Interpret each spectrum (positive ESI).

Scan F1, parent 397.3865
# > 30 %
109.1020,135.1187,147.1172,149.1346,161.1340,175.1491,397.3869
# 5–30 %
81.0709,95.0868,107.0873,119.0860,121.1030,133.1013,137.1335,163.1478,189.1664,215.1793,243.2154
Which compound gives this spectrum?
Fragments with one fitting formula: 163.1478 C12H19+, 147.1172 C11H15+, 133.1013 C10H13+, 119.0860 C9H11+, 109.1020 C8H13+. tR 11.6 min.

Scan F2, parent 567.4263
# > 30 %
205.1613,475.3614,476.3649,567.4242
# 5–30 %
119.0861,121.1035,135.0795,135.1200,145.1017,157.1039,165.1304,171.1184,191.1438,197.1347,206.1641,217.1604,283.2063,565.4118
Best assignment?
Fragments with one fitting formula: 145.1017 C11H13+, 119.0861 C9H11+. tR 12.2 min.

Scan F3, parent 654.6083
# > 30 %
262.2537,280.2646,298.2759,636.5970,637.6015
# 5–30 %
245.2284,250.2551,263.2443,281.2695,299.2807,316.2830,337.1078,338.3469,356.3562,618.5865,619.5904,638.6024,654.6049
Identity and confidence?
Precursor loses H2O to 636.5970, 2 H2O to 618.5865. tR 12.3 min.

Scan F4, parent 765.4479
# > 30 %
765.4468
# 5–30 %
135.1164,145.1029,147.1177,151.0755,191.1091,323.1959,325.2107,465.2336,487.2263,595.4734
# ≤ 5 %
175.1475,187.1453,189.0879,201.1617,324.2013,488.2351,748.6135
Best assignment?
Fragments with one fitting formula: 147.1177 C11H15+, 135.1164 C10H15+. tR 12.9 min.

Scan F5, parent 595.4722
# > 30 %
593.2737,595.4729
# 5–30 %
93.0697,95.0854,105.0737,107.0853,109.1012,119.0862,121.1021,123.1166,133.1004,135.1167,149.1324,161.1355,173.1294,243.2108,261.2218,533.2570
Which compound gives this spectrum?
Ion formula C39H63O4+; adduct and structure open. tR 13.1 min.
Peak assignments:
  595.4729 = C39H63O4+ precursor
  261.2218 = C18H29O+
  243.2108 = C18H27+
  149.1324 = C11H17+
  135.1167 = C10H15+
  133.1004 = C10H13+
  123.1166 = C9H15+
  121.1021 = C9H13+
  119.0862 = C9H11+
  109.1012 = C8H13+
  107.0853 = C8H11+
  95.0854 = C7H11+
  93.0697 = C7H9+

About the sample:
Source given for the study: food metagenome
Instrument: maXis
Method: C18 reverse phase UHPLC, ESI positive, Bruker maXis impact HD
Extract: ethanol-water (19:1)
Food category: food_source_plant
Material: Thyme
Setting: solid material, frozen
Project: GFOP - Food - Beverage - Data set 1
